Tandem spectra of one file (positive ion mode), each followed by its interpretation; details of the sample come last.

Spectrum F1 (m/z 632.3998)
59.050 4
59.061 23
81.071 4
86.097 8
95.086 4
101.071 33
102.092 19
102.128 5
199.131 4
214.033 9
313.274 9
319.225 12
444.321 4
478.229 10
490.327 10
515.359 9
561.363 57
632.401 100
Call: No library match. No formula scored well. Fragments with one fitting formula: 102.128 C6H16N+, 102.092 C5H12NO+, 101.071 C4H9N2O+, 95.086 C7H11+. Eluted at 67.0 min.

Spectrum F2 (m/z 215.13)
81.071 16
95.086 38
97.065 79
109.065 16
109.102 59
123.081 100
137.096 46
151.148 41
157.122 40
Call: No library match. No formula scored well. Fragments with one fitting formula: 151.148 C11H19+, 137.096 C9H13O+, 123.081 C8H11O+, 109.102 C8H13+, 109.065 C7H9O+, 97.065 C6H9O+, 95.086 C7H11+. Eluted at 67.0 min.

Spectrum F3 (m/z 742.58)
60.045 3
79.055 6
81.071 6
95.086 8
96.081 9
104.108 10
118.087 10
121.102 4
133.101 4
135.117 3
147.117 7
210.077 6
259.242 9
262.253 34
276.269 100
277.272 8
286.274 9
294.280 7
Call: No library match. No formula scored well. Fragments with one fitting formula: 147.117 C11H15+, 118.087 C5H12NO2+, 104.108 C5H14NO+, 95.086 C7H11+. Eluted at 67.1 min.

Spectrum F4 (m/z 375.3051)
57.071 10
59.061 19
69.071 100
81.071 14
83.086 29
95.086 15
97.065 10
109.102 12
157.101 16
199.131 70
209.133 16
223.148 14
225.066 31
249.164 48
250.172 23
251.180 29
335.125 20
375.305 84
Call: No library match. No formula scored well. Fragments with one fitting formula: 157.101 C12H13+, 109.102 C8H13+, 97.065 C6H9O+, 95.086 C7H11+. Eluted at 67.1 min.

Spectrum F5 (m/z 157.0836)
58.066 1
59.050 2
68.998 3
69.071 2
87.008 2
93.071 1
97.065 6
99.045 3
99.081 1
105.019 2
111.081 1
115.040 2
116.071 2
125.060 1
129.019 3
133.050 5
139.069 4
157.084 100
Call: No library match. No formula scored well. Fragments with one fitting formula: 116.071 C5H10NO2+, 99.045 C5H7O2+. Eluted at 67.1 min.

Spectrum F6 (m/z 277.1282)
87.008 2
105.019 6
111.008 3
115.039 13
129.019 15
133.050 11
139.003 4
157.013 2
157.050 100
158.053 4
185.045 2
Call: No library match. No formula scored well. Fragments with one fitting formula: 157.050 C7H9O4+, 133.050 C5H9O4+, 129.019 C5H5O4+, 115.039 C5H7O3+, 105.019 C3H5O4+. Eluted at 67.1 min.

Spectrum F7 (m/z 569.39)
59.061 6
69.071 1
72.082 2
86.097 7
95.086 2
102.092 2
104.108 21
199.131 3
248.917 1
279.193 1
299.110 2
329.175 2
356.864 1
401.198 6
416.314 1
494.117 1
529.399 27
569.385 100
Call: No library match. No formula scored well. Fragments with one fitting formula: 104.108 C5H14NO+, 102.092 C5H12NO+, 86.097 C5H12N+. Eluted at 67.1 min.

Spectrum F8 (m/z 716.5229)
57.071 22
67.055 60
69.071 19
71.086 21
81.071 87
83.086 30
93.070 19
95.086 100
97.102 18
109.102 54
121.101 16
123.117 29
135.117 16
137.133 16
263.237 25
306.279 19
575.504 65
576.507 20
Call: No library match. No formula scored well. Fragments with one fitting formula: 137.133 C10H17+, 135.117 C10H15+, 123.117 C9H15+, 121.101 C9H13+, 109.102 C8H13+, 97.102 C7H13+, 95.086 C7H11+, 93.070 C7H9+. Eluted at 67.2 min.

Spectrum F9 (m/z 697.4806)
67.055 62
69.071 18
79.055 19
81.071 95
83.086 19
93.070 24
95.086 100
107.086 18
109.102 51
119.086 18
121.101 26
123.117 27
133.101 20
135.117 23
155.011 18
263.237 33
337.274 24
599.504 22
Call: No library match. No formula scored well. Fragments with one fitting formula: 135.117 C10H15+, 133.101 C10H13+, 123.117 C9H15+, 121.101 C9H13+, 119.086 C9H11+, 109.102 C8H13+, 107.086 C8H11+, 95.086 C7H11+, 93.070 C7H9+. Eluted at 67.2 min.

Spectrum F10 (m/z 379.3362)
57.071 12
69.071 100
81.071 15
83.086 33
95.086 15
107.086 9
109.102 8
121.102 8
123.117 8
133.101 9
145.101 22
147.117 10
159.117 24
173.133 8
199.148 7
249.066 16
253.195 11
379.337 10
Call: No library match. No formula scored well. Fragments with one fitting formula: 173.133 C13H17+, 159.117 C12H15+, 147.117 C11H15+, 145.101 C11H13+, 133.101 C10H13+, 123.117 C9H15+, 121.102 C9H13+, 109.102 C8H13+, 107.086 C8H11+, 95.086 C7H11+. Eluted at 67.2 min.

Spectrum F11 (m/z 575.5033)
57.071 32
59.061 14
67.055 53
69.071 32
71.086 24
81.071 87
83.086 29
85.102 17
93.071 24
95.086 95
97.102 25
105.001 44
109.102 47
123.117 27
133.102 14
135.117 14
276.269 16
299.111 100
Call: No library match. No formula scored well. Fragments with one fitting formula: 135.117 C10H15+, 133.102 C10H13+, 123.117 C9H15+, 109.102 C8H13+, 97.102 C7H13+, 95.086 C7H11+. Eluted at 67.3 min.

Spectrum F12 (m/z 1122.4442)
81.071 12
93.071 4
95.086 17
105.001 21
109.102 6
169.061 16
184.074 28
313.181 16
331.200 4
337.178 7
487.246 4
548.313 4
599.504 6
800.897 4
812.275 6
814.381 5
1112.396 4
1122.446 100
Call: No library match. No formula scored well. Fragments with one fitting formula: 169.061 C7H9N2O3+, 109.102 C8H13+, 95.086 C7H11+. Eluted at 67.3 min.

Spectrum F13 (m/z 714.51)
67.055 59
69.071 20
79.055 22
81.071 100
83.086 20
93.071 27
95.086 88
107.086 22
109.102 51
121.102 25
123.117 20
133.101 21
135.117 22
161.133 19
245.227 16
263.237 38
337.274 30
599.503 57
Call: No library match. No formula scored well. Fragments with one fitting formula: 161.133 C12H17+, 135.117 C10H15+, 133.101 C10H13+, 123.117 C9H15+, 121.102 C9H13+, 109.102 C8H13+, 107.086 C8H11+, 95.086 C7H11+, 93.071 C7H9+. Eluted at 67.3 min.

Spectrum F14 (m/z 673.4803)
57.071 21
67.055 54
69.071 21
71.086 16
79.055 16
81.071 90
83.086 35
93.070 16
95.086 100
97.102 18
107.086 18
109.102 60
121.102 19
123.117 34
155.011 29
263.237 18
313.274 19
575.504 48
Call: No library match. No formula scored well. Fragments with one fitting formula: 123.117 C9H15+, 121.102 C9H13+, 109.102 C8H13+, 107.086 C8H11+, 97.102 C7H13+, 95.086 C7H11+, 93.070 C7H9+. Eluted at 67.3 min.

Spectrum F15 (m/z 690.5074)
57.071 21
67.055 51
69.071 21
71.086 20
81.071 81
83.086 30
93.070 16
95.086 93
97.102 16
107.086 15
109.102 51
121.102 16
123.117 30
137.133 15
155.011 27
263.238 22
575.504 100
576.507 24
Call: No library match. No formula scored well. Fragments with one fitting formula: 137.133 C10H17+, 123.117 C9H15+, 121.102 C9H13+, 109.102 C8H13+, 107.086 C8H11+, 97.102 C7H13+, 95.086 C7H11+, 93.070 C7H9+. Eluted at 67.3 min.

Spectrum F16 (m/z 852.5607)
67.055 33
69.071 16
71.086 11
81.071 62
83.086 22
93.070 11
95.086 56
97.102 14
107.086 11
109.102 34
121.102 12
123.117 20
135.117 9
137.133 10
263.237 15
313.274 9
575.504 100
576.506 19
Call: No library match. No formula scored well. Fragments with one fitting formula: 137.133 C10H17+, 135.117 C10H15+, 123.117 C9H15+, 121.102 C9H13+, 109.102 C8H13+, 107.086 C8H11+, 97.102 C7H13+, 95.086 C7H11+, 93.070 C7H9+. Eluted at 67.3 min.

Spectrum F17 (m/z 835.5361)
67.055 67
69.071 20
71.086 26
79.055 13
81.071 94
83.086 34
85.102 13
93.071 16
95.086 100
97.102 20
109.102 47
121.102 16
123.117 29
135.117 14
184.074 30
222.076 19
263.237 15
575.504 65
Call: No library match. No formula scored well. Fragments with one fitting formula: 135.117 C10H15+, 123.117 C9H15+, 121.102 C9H13+, 109.102 C8H13+, 97.102 C7H13+, 95.086 C7H11+, 93.071 C7H9+, 85.102 C6H13+. Eluted at 67.3 min.

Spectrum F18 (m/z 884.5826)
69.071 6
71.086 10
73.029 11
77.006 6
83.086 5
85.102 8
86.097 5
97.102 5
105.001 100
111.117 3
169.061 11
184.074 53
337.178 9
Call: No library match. No formula scored well. Fragments with one fitting formula: 169.061 C7H9N2O3+, 97.102 C7H13+, 85.102 C6H13+. Eluted at 67.4 min.

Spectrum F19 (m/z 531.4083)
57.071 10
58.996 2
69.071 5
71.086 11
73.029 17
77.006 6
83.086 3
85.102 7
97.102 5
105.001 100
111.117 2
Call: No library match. No formula scored well. Fragments with one fitting formula: 97.102 C7H13+, 85.102 C6H13+. Eluted at 67.5 min.

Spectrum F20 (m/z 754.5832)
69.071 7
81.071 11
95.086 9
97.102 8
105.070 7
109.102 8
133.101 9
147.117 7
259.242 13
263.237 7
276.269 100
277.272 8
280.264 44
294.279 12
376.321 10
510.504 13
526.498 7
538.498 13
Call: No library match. No formula scored well. Fragments with one fitting formula: 147.117 C11H15+, 133.101 C10H13+, 109.102 C8H13+, 105.070 C8H9+, 97.102 C7H13+, 95.086 C7H11+. Eluted at 67.5 min.

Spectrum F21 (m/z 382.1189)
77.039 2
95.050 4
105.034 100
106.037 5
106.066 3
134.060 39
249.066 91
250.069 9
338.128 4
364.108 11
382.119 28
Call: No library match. No formula scored well. Eluted at 67.5 min.

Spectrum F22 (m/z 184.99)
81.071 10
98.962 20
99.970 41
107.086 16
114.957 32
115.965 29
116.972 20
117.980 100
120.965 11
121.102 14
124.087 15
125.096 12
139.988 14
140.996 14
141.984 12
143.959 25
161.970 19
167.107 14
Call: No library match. No formula scored well. Eluted at 67.6 min.

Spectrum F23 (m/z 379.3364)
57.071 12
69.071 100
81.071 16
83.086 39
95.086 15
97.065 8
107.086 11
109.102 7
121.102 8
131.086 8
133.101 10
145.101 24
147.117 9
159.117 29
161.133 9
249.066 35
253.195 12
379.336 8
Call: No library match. No formula scored well. Fragments with one fitting formula: 161.133 C12H17+, 159.117 C12H15+, 147.117 C11H15+, 145.101 C11H13+, 133.101 C10H13+, 131.086 C10H11+, 121.102 C9H13+, 109.102 C8H13+, 107.086 C8H11+, 97.065 C6H9O+, 95.086 C7H11+. Eluted at 67.6 min.

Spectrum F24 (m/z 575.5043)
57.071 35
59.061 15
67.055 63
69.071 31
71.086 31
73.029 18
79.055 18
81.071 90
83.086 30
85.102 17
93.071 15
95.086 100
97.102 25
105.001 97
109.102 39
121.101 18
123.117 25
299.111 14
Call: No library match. No formula scored well. Fragments with one fitting formula: 123.117 C9H15+, 121.101 C9H13+, 109.102 C8H13+, 97.102 C7H13+, 95.086 C7H11+, 93.071 C7H9+. Eluted at 67.6 min.

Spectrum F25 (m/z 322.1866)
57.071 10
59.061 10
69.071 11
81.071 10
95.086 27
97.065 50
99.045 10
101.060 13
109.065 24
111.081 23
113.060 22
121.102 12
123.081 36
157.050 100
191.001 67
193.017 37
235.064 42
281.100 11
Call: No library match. No formula scored well. Fragments with one fitting formula: 121.102 C9H13+, 113.060 C6H9O2+, 111.081 C7H11O+, 109.065 C7H9O+, 101.060 C5H9O2+, 99.045 C5H7O2+, 97.065 C6H9O+, 95.086 C7H11+, 81.071 C6H9+. Eluted at 67.6 min.

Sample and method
Species: Aspergillus terreus
Instrument: Q Exactive
Dataset: FAC-MS A terreus
Accession: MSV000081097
